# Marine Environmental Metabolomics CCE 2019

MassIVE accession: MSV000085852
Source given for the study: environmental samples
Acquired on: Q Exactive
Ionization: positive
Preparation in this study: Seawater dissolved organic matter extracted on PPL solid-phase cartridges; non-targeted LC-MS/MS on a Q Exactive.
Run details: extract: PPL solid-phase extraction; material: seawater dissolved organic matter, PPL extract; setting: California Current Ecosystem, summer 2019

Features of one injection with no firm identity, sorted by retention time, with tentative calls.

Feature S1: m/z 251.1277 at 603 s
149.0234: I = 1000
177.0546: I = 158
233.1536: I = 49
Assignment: Fragments: 177.0546 C10H9O3+, 149.0234 C8H5O3+. C14H19O4+; most likely C14H18O4 as [M+H]+. No structure assigned.
Ranked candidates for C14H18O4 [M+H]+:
2-O-butyl 1-O-ethyl benzene-1,2-dicarboxylate, CCCCOC(=O)c1ccccc1C(=O)OCC: 30%
1-O-ethyl 2-O-(2-methylpropyl) benzene-1,2-dicarboxylate, CCOC(=O)c1ccccc1C(=O)OCC(C)C: 4%
none of these: 66%

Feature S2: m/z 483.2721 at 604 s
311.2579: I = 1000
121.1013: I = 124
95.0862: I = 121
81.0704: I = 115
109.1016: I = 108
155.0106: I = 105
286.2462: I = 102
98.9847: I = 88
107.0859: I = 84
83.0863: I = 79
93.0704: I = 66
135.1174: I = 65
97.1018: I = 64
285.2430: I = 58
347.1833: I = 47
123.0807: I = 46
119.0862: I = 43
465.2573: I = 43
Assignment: Assigned ions: 121.1013 C9H13+, 95.0862 C7H11+, 81.0704 C6H9+. Composition C22H44O9P+; not identified further.

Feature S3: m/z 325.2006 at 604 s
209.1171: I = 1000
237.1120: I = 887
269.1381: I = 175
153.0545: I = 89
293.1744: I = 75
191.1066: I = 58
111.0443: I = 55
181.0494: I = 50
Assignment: Neutral losses: C4H8 to 269.1381. Assigned ions: 209.1171 C12H17O3+, 153.0545 C8H9O3+. C18H29O5+; most likely C18H28O5 as [M+H]+. No structure assigned.

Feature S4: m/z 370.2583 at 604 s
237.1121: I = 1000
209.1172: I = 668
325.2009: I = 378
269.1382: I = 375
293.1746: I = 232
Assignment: Neutral losses: C2H7N to 325.2009. Fragments: 325.2009 C18H29O5+, 209.1172 C12H17O3+. Best ion formula, uncertain: C20H36NO5+.

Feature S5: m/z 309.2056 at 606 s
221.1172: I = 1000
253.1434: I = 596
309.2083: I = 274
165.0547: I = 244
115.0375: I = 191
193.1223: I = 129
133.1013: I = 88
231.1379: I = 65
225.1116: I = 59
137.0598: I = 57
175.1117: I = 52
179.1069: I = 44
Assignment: Neutral losses: C4H8 to 253.1434. C18H29O4+; most likely C18H28O4 as [M+H]+. No structure assigned.

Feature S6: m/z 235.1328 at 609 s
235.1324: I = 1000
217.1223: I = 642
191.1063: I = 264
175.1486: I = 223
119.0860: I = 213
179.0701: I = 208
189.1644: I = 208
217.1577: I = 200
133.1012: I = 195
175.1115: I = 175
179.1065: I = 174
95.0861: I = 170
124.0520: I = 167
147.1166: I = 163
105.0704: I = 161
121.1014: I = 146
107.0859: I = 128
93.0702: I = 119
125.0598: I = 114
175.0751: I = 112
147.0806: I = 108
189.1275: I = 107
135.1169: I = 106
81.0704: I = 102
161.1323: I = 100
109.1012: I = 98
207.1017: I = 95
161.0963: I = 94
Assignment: Neutral losses: H2O to 217.1223, CH2O2 to 189.1275, C4H8 to 179.0701, C2H4O2 to 175.1115. C14H19O3+; most likely C14H18O3 as [M+H]+. No structure assigned.

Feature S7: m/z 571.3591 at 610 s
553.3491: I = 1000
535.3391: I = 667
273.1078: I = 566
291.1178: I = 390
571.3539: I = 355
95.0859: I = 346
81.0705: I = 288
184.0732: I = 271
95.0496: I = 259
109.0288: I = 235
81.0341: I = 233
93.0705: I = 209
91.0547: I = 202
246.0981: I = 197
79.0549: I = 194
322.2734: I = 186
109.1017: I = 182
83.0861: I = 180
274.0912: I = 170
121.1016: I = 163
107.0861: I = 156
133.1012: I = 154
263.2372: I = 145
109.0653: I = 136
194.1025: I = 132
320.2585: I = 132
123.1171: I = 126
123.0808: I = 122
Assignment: Neutral losses: 2 H2O to 535.3391. Best ion formula, uncertain: C30H53NO7P+. The selected precursor is its M+1 isotope peak.

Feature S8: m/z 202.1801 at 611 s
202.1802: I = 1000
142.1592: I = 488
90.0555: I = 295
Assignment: Neutral losses: C2H4O2 to 142.1592. C11H24NO2+; most likely C11H23NO2 as [M+H]+. No structure assigned. Likely class: Carboxylic acids and derivatives.

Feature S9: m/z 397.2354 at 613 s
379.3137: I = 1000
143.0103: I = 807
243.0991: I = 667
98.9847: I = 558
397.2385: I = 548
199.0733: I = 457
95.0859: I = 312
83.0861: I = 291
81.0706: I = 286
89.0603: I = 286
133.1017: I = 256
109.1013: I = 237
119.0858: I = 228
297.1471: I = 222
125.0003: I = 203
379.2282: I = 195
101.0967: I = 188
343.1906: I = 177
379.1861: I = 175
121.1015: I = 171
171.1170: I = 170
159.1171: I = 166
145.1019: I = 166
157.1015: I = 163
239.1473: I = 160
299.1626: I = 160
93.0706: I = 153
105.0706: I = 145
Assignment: Best ion formula, uncertain: C25H33O4+. This scan alone may not settle the call.
Ranked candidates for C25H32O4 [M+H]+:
Melengestrol acetate, C=C1CC2C3C=C(C)C4=CC(=O)CCC4(C)C3CCC2(C)C1(OC(C)=O)C(C)=O: 20%
none of these: 80%

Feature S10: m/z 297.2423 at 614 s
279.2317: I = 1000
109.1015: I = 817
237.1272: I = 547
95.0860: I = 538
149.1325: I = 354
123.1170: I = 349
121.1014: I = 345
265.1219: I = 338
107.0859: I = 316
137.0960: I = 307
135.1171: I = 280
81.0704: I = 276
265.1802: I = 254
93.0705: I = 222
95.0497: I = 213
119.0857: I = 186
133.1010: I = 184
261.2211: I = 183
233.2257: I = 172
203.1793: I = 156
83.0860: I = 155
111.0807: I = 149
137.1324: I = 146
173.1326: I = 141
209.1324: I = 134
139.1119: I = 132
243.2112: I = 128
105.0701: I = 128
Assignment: Neutral losses: 2 H2O to 261.2211, 3 H2O to 243.2112. Peaks explained: 109.1015 C8H13+, 95.0860 C7H11+. C18H33O3+; most likely C18H32O3 as [M+H]+. No structure assigned.

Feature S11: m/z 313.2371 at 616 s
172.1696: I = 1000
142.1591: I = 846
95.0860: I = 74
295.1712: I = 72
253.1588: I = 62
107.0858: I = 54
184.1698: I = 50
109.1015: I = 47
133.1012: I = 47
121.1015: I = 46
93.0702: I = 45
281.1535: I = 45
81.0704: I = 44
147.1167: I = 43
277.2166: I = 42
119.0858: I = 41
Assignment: Composition C18H33O4+; not identified further. This scan alone may not settle the call.

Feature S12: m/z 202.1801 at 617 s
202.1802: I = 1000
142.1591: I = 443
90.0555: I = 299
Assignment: Neutral losses: C2H4O2 to 142.1591. C11H24NO2+; most likely C11H23NO2 as [M+H]+. No structure assigned.

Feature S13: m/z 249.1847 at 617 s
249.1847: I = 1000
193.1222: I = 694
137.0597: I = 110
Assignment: Neutral losses: C4H8 to 193.1222. Fragment formulas: 193.1222 C12H17O2+, 137.0597 C8H9O2+. Likely 3',5'-Bis(tert-butyl)-4'-hydroxyacetophenone, CC(=O)c1cc(C(C)(C)C)c(O)c(C(C)(C)C)c1 (C16H24O2, [M+H]+).
Ranked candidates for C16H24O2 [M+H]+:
3',5'-Bis(tert-butyl)-4'-hydroxyacetophenone, CC(=O)c1cc(C(C)(C)C)c(O)c(C(C)(C)C)c1: 86%
1-(3,5-dibutyl-4-hydroxyphenyl)ethanone, CCCCc1cc(C(C)=O)cc(CCCC)c1O: 4%
none of these: 10%

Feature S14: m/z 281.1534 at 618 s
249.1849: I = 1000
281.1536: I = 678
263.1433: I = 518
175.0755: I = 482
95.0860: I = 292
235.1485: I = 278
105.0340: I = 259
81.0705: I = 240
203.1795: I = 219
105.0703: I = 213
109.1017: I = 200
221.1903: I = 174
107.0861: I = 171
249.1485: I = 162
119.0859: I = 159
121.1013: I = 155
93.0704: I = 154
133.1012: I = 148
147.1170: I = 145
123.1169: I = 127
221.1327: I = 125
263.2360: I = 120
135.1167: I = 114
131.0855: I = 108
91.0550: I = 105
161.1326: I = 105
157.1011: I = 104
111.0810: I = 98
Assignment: Neutral losses: H2O to 263.1433, CH2O2 to 235.1485, C2H4O2 to 221.1327. Main product ions: 263.1433 C19H19O+, 175.0755 C11H11O2+. Composition C19H21O2+; not identified further.

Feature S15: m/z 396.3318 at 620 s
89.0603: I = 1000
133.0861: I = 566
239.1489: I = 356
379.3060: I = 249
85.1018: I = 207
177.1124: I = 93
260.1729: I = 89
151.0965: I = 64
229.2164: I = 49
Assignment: Neutral losses: NH3 to 379.3060. Tentatively 2-[2-[2-[2-(2-decoxyethoxy)ethoxy]ethoxy]ethoxy]ethanol, CCCCCCCCCCOCCOCCOCCOCCOCCO or a related isomer (C20H42O6, [M+NH4]+).
Ranked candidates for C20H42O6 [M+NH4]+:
2-[2-[2-[2-(2-decoxyethoxy)ethoxy]ethoxy]ethoxy]ethanol, CCCCCCCCCCOCCOCCOCCOCCOCCO: 50%
CCCCC(C)CCCCOCCOCCOCCOCCOCCO: 6%
CCCCCCC(C)CCOCCOCCOCCOCCOCCO: 5%
CC(C)CCCCCCCOCCOCCOCCOCCOCCO: 4%
CCCCCC(C)CCCOCCOCCOCCOCCOCCO: 4%
none of these: 31%

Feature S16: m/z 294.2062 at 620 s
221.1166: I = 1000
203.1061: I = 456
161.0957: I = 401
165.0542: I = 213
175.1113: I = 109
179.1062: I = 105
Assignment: Composition C17H28NO3+; not identified further. This scan alone may not settle the call.

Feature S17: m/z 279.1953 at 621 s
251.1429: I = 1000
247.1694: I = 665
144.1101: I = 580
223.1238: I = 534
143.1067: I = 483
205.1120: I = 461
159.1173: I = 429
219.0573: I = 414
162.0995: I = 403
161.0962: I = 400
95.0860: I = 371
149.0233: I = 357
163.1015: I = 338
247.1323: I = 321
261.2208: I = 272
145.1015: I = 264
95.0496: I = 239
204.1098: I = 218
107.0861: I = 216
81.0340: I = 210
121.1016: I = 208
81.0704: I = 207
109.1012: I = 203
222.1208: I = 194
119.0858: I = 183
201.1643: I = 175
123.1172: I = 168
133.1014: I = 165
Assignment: Neutral losses: CH4O to 247.1694. Composition C17H27O3+; not identified further. This scan alone may not settle the call.

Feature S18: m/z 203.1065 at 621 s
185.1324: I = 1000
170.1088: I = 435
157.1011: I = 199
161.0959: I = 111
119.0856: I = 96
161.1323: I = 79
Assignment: Neutral losses: C2H2O to 161.0959, CH2O2 to 157.1011. Fragment formulas: 161.0959 C11H13O+, 157.1011 C12H13+. Composition C13H15O2+; not identified further.

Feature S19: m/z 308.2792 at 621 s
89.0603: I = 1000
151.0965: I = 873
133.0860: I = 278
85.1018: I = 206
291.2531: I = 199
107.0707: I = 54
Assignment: Neutral losses: NH3 to 291.2531. Fragment formulas: 291.2531 C16H35O4+, 151.0965 C6H15O4+, 107.0707 C4H11O3+, 85.1018 C6H13+. Tentatively 2-[2-(2-decoxyethoxy)ethoxy]ethanol, CCCCCCCCCCOCCOCCOCCO or a related isomer (C16H34O4, [M+NH4]+). Likely class: Organooxygen compounds.
Ranked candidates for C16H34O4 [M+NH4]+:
2-[2-(2-decoxyethoxy)ethoxy]ethanol, CCCCCCCCCCOCCOCCOCCO: 56%
2-[2-[2-(8-methylnonoxy)ethoxy]ethoxy]ethanol, CC(C)CCCCCCCOCCOCCOCCO: 11%
none of these: 33%
